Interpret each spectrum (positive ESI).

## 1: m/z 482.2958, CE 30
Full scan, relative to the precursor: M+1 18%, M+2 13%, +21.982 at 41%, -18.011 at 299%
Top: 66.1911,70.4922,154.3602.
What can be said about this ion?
Best ion formula, uncertain: C22H44NO10+. Another ion of the same compound would help confirm this. Some main peaks are unassigned, so the spectrum may be mixed. Eluted at 27.2 min.

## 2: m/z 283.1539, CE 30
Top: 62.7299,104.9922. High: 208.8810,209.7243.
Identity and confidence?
Best ion formula, uncertain: C15H23O5+. Another ion of the same compound would help confirm this. Some main peaks are unassigned, so the spectrum may be mixed. The spectrum may be mixed. Eluted at 27.2 min.

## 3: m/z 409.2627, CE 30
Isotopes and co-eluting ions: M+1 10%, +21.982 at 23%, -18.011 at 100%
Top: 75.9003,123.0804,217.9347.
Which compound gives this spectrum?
Ion formula C19H38NO8+; adduct and structure open. What was isolated is the M+1 isotope of that ion. Eluted at 27.2 min.

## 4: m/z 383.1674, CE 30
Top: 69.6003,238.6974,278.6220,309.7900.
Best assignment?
Ion formula C17H28NaO8+; adduct and structure open. Another ion of the same compound would help confirm this. Some main peaks are unassigned, so the spectrum may be mixed. The spectrum may be mixed. Eluted at 27.2 min.

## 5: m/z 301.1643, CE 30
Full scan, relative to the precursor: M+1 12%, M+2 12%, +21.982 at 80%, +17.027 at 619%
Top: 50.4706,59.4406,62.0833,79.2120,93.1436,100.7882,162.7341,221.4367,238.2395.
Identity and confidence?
Best ion formula, uncertain: C15H25O6+. A better scan would help confirm this. Some main peaks are unassigned, so the spectrum may be mixed. Eluted at 27.2 min.

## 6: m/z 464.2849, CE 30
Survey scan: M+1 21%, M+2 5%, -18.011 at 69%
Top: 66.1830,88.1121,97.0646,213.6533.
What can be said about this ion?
Best ion formula, uncertain: C22H42NO9+. A better scan would help confirm this. Eluted at 27.2 min.

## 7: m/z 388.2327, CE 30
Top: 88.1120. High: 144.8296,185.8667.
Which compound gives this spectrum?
Best ion formula, uncertain: C19H34NO7+. A better scan would help confirm this. The spectrum may be mixed. Eluted at 27.2 min.

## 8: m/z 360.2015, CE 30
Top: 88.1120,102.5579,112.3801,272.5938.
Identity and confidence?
Best ion formula, uncertain: C17H30NO7+. A better scan would help confirm this. Some main peaks are unassigned, so the spectrum may be mixed. The spectrum may be mixed. Eluted at 27.2 min.

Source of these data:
Organism: Caenorhabditis elegans
MS platform: Thermo Orbitrap ID-X Tribrid
Material: whole worms (day 1 adults)
Genotype: wild type
Method: positive mode lipidomics, C18
Time: day 1 adult
Medium: NGM plates with OP50, 51 mM NaCl
Sample: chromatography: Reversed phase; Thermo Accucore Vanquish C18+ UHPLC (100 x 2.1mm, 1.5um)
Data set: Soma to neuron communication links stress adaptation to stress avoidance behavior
